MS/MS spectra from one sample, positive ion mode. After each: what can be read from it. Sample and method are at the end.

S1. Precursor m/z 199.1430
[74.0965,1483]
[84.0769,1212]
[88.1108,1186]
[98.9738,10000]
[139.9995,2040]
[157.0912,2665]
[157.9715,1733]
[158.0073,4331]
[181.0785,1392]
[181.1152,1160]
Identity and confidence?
Small ions: 74.0965 C4H12N+. Formula: undetermined. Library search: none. RT 0.3 min.

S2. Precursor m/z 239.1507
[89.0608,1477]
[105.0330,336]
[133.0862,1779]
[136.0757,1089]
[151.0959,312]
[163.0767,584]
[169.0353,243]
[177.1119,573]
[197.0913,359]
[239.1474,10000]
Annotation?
Small ions: 89.0608 C4H9O2+. Often a marker: 89.0608 (polyethylene glycol unit); isomers are possible. Formula: undetermined. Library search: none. RT 0.3 min.

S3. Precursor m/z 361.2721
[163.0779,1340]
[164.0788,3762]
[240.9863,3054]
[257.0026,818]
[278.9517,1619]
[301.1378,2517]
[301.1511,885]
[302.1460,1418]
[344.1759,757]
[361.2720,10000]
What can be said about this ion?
Tentative composition C23H37O3+. A better scan would help confirm this. RT 1.4 min.

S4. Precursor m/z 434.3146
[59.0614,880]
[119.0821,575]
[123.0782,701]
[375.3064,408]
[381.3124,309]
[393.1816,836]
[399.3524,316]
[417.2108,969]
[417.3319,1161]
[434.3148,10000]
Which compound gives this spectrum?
Small ions: 59.0614 C2H7N2+. Formula: undetermined. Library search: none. RT 2.3 min.

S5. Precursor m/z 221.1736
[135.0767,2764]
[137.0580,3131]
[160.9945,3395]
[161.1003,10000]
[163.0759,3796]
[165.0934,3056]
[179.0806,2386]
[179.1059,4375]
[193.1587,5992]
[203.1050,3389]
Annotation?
Formula: undetermined. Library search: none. RT 3.3 min.

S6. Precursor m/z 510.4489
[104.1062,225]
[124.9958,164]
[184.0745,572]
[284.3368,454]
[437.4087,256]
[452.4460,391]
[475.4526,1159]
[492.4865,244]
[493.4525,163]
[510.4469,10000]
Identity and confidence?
Small ions: 104.1062 C5H14NO+. Often a marker: 104.1062 (choline); isomers are possible. Formula: undetermined. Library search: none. RT 4.4 min.

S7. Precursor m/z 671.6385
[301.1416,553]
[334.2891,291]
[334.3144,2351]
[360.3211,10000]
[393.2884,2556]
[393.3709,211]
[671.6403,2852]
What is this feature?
Tentative composition C42H84N2NaO2+. Another ion of the same compound would help confirm this. RT 4.7 min.

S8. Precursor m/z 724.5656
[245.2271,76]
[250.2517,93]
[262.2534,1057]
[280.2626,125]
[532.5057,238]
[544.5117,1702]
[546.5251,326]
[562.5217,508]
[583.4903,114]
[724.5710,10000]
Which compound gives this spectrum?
A weak lead: HexCer 36:3;O2, C42H77NO8, [M+H]+. Confidence 0.62. RT 6.1 min.

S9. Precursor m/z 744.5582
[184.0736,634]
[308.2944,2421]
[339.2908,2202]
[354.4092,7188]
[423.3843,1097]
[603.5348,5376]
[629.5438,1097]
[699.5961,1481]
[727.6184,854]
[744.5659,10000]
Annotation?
Formula: undetermined. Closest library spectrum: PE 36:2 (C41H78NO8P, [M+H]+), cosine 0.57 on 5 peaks; too weak to name it. RT 9.0 min.

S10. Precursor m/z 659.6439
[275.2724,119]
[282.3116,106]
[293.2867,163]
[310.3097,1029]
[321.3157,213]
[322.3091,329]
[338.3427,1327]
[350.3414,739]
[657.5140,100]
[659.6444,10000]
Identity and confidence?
Fragments: 350.3414 C23H44NO+, 338.3427 C22H44NO+, 322.3091 C21H40NO+, 310.3097 C20H40NO+. Tentative composition C43H83N2O2+. Confidence 0.56. RT 9.0 min.

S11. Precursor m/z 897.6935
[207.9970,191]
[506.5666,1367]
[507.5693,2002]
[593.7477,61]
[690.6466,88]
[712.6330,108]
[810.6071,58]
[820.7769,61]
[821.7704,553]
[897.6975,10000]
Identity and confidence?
The ion is C57H94NaO6+. Another ion of the same compound would help confirm this. RT 9.7 min.

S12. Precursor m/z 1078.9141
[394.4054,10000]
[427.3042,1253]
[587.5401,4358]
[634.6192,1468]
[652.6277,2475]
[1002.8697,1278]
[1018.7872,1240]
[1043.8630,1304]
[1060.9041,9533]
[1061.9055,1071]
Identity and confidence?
Precursor loses H2O to 1060.9041. Tentative composition C65H124NO10+. A better scan would help confirm this. RT 9.7 min.

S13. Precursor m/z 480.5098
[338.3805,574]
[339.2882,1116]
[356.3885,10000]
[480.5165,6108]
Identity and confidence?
Assigned ions: 356.3885 C23H50NO+, 338.3805 C23H48N+. Tentative composition C32H66NO+. Confidence 0.66. RT 10.4 min.

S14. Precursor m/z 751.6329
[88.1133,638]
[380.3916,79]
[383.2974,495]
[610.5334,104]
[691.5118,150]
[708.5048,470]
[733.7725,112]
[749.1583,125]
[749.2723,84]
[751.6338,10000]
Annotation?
Tentative composition C51H84NaO2+. Another ion of the same compound would help confirm this. RT 11.1 min.

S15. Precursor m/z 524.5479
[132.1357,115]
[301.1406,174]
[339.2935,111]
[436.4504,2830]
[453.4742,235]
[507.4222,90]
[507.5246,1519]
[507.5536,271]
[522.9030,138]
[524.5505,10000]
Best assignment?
Precursor loses NH3 to 507.5246. Candidate ion formulas, none certain: C33H70N3O+ (score 0.52, explains 44%). If right, neutral C33H69N3O, [M+H]+. Under C33H70N3O+: fragment formulas: 507.5246 C33H67N2O+, 436.4504 C29H58NO+. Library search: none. RT 11.7 min.

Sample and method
Organism or sample type: Mus musculus
Treatment: high-fat diet plus streptozotocin
Time: 24 weeks of age
Strain: C57BL/6
Material: dorsal root ganglia
Project: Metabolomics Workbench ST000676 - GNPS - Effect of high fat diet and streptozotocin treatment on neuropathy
